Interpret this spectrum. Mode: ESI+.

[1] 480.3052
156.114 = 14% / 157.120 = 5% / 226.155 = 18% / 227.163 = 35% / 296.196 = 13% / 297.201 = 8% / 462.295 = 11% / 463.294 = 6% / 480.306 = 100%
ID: Mass differences fit H2O to 462.295. Candidate ion formulas, none certain: C25H42N3O6+, score 0.47. Observed at 5.9 min.

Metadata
Species: Streptomyces
Instrument: Bruker maXis ESI Quadrupole TOF
Extract: methanol, solid phase extraction
Medium: YPM agar
Material: agar culture extract
